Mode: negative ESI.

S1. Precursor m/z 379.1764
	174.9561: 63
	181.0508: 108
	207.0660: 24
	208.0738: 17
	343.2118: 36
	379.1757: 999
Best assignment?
Best ion formula, uncertain: C20H27O7-. (p = 0.85). Energy setting: 25.
Peak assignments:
- 379.1757 C20H27O7- (precursor)
- 208.0738 C11H12O4-•
- 207.0660 C11H11O4-
- 181.0508 C9H9O4-

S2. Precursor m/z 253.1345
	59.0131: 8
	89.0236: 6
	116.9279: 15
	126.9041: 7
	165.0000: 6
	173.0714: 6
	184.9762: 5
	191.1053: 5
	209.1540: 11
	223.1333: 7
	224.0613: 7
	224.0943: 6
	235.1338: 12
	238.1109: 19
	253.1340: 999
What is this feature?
Best ion formula, uncertain: C16H17N2O-. Energy setting: 20.

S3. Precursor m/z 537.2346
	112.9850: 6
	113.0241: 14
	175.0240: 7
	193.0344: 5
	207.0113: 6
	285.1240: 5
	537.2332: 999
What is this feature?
Best ion formula, uncertain: C27H37O11-. (p = 0.59). Energy setting: 20.
Peak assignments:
- 537.2332 C27H37O11- (precursor)
- 193.0344 C6H9O7-
- 175.0240 C6H7O6-
- 113.0241 C5H5O3-

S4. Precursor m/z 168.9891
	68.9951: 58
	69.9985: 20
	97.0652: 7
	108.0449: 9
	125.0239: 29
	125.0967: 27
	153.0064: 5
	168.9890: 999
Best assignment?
Best ion formula, uncertain: C3F7-. Energy setting: 25.

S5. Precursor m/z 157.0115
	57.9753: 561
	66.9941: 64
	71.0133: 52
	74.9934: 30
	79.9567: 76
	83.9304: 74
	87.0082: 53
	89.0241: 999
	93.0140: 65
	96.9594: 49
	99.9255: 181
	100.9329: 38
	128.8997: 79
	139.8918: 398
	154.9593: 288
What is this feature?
Small ions: 89.0241 C3H5O3-, 87.0082 C3H3O3-, 71.0133 C3H3O2-. Energy setting: 50.

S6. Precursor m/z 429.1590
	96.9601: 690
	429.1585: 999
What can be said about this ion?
Ion C20H29O8S-, likely [M-H]- of C20H30O8S; structure open. This scan alone may not settle the call. (p = 0.73). Energy setting: 20.
Peak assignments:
- 429.1585 C20H29O8S- (precursor)
- 96.9601 HO4S-
Candidates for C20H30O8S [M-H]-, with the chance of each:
- CC1=C(CC=C2C(=O)OCC2O)C2(C)CCC(O)C(C)(COS(=O)(=O)O)C2CC1 0.13
- none of these 0.87

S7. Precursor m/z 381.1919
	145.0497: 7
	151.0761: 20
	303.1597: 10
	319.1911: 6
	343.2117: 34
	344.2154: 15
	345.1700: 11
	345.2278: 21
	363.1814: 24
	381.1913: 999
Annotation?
Best ion formula, uncertain: C20H29O7-. (p = 0.77). Energy setting: 10.
Peak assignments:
- 381.1913 C20H29O7- (precursor)
- 363.1814 C20H27O6- loss of H2O
- 345.1700 C20H25O5- loss of 2 H2O
- 319.1911 C19H27O4- loss of CH2O3
- 303.1597 C18H23O4- loss of C2H6O3
- 151.0761 C9H11O2-
- 145.0497 C6H9O4-
Candidates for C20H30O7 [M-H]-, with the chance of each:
- Cinncassiol C3, CC1CCC2(O)C3(C)CC4(O)OC2(C(=O)C4(C)C(O)(C(C)C)CC3=O)C1O 0.10
- none of these 0.90

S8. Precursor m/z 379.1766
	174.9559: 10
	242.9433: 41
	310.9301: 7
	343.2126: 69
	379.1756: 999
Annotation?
Best ion formula, uncertain: C20H27O7-. This scan alone may not settle the call. Energy setting: 10.

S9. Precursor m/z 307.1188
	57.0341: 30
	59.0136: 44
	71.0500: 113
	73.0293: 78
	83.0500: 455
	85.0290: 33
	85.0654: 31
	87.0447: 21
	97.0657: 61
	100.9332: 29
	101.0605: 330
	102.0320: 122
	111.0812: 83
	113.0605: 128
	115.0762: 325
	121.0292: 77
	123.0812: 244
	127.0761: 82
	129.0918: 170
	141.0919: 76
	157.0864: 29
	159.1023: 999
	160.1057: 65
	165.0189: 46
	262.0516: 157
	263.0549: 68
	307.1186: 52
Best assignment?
[M-H]- of C16H20O6; a weak lead is Mono-(2-ethyl-5-carboxypentyl) phthalate, CCC(CCCC(=O)O)COC(=O)c1ccccc1C(=O)O or something close to it. Likely class: Benzene and substituted derivatives. (p = 0.67). Energy setting: 20.
Peak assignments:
- 307.1186 C16H19O6- (precursor)
- 165.0189 C8H5O4-
- 159.1023 C8H15O3-
- 141.0919 C8H13O2-
- 129.0918 C7H13O2-
- 127.0761 C7H11O2-
- 123.0812 C8H11O-
- 121.0292 C7H5O2-
- 115.0762 C6H11O2-
- 113.0605 C6H9O2-
- 111.0812 C7H11O-
- 101.0605 C5H9O2-
- 97.0657 C6H9O-
- 83.0500 C5H7O-
- 73.0293 C3H5O2-
- 71.0500 C4H7O-
- 59.0136 C2H3O2-

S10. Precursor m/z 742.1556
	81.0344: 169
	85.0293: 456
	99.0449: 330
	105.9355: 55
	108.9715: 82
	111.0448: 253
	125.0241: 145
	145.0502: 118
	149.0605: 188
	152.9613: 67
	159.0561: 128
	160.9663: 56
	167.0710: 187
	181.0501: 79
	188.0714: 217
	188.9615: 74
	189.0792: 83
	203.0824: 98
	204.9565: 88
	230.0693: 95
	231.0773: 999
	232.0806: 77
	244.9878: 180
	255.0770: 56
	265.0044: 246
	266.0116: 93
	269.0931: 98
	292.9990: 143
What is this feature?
Small ions: 125.0241 C6H5O3-, 111.0448 C6H7O2-, 99.0449 C5H7O2-, 85.0293 C4H5O2-, 81.0344 C5H5O-. Formula candidates: C22H37N3O23P-, score 0.08. Energy setting: 50.

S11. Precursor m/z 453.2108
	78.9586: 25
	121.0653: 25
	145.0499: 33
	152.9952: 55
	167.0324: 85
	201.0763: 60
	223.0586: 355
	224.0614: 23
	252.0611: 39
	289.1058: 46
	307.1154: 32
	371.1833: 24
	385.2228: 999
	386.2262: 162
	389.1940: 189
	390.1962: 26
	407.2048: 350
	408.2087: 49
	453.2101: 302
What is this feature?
Neutral losses: CH2O2 to 407.2048, CH2O2 + H2O to 389.1940. Energy setting: 20.

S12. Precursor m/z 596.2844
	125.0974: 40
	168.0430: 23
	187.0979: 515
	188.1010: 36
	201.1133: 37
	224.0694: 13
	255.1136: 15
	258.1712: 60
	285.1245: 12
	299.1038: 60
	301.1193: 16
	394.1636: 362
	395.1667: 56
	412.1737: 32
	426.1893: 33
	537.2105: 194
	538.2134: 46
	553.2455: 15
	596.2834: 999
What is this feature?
A weak lead: PC 18:2;O4, C26H48NO12P, [M-H]-. This scan alone may not settle the call. (p = 0.80). Energy setting: 20.
Peak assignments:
- 596.2834 C26H47NO12P- (precursor)
- 537.2105 C23H38O12P- loss of C3H9N
- 426.1893 C17H33NO9P-
- 412.1737 C16H31NO9P-
- 394.1636 C16H29NO8P-
- 299.1038 C14H20O5P-
- 258.1712 C13H24NO4-
- 201.1133 C10H17O4-
- 187.0979 C9H15O4-
- 168.0430 C4H11NO4P-
- 125.0974 C8H13O-

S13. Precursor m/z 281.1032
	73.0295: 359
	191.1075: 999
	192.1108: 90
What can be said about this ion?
Likely Ibuprofen carboxy acid, CC(Cc1ccc(C(C)C(=O)O)cc1)C(=O)O (C13H16O4, [M+HCOO]-). (p = 0.83). Energy setting: 20.
Peak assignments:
- 191.1075 C12H15O2- loss of C2H2O4
- 73.0295 C3H5O2-
Candidates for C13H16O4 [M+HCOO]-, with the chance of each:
- Ibuprofen carboxy acid, CC(Cc1ccc(C(C)C(=O)O)cc1)C(=O)O 0.83
- none of these 0.17

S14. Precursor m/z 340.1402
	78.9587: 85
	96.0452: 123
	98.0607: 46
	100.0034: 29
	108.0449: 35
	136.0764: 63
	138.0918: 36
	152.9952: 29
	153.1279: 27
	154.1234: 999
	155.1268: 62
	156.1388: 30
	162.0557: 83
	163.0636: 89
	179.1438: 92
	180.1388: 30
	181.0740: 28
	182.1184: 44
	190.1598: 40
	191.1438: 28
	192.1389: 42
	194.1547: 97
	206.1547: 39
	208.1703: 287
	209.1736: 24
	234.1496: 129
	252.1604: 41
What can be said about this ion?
Best ion formula, uncertain: C16H22NO7-. (p = 0.61). Energy setting: 50.
Peak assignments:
- 252.1604 C14H22NO3- loss of C2O4
- 234.1496 C14H20NO2-
- 208.1703 C13H22NO-
- 194.1547 C12H20NO-
- 192.1389 C12H18NO-
- 190.1598 C13H20N-
- 182.1184 C10H16NO2-
- 179.1438 C12H19O-
- 162.0557 C9H8NO2-
- 154.1234 C9H16NO-
- 136.0764 C8H10NO-
- 98.0607 C5H8NO-
- 96.0452 C5H6NO-

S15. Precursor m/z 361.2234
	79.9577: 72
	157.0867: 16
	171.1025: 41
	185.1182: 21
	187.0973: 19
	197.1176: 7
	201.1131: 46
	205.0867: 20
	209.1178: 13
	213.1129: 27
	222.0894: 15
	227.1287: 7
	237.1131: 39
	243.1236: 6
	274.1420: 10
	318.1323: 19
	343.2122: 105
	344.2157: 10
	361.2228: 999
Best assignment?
Best ion formula, uncertain: C18H33O7-. (p = 0.79). Energy setting: 30.
Peak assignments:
- 361.2228 C18H33O7- (precursor)
- 343.2122 C18H31O6- loss of H2O
- 243.1236 C12H19O5-
- 227.1287 C12H19O4-
- 213.1129 C11H17O4-
- 201.1131 C10H17O4-
- 197.1176 C11H17O3-
- 187.0973 C9H15O4-
- 185.1182 C10H17O3-
- 171.1025 C9H15O3-
- 157.0867 C8H13O3-

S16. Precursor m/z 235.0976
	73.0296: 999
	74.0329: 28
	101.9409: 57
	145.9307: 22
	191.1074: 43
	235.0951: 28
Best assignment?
[M-H]- of C13H16O4; a weak lead is Ibuprofen carboxy acid, CC(Cc1ccc(C(C)C(=O)O)cc1)C(=O)O or something close to it. (p = 0.65). Energy setting: 25.
Peak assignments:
- 235.0951 C13H15O4- (precursor)
- 191.1074 C12H15O2- loss of CO2
- 73.0296 C3H5O2-
Candidates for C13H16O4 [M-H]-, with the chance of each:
- Ibuprofen carboxy acid, CC(Cc1ccc(C(C)C(=O)O)cc1)C(=O)O 0.35
- none of these 0.65

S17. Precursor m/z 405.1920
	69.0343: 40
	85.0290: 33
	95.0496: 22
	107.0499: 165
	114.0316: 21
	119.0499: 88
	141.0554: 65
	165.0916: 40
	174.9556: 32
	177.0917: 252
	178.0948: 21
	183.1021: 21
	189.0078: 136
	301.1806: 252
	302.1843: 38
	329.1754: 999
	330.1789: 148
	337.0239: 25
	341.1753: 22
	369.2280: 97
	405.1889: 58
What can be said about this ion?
Ion C22H29O7-, likely [M-H]- of C22H30O7; structure open. (p = 0.83). Energy setting: 20.
Peak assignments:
- 405.1889 C22H29O7- (precursor)
- 329.1754 C20H25O4- loss of C2H4O3
- 301.1806 C19H25O3-
- 177.0917 C11H13O2-
- 141.0554 C7H9O3-
- 119.0499 C8H7O-
- 107.0499 C7H7O-
- 69.0343 C4H5O-
Candidates, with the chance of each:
- CC12CCC(=O)C=C1CCC1C2C(O)CC2(C)C1CCC2(O)C(=O)C(O)C(=O)O as [M-H]- 0.13
- UNII-ESG3A6MQJ0, CC12C=CC(=O)CC1CCC1C2C(=O)CC2(C)C1CCC2(O)C(=O)CO as [M+HCOO]- 0.07
- CC12C(=CC(=O)CC1C(=O)O)CCC1C2C(O)CC2(C)C1CCC2(O)C(=O)CO as [M-H]- 0.07
- none of these 0.73

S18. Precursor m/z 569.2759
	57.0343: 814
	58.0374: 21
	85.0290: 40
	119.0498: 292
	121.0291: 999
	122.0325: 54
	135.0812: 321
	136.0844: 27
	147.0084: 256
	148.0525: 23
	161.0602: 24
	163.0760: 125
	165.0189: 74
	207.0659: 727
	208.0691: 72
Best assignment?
Small ions: 135.0812 C9H11O-, 57.0343 C3H5O-. Energy setting: 50.

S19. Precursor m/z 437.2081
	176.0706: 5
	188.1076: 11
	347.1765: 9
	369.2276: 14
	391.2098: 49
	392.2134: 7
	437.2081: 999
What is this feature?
Composition C25H29N2O5-; not identified further. Energy setting: 10.

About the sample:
Source given for the study: Homo sapiens
Project: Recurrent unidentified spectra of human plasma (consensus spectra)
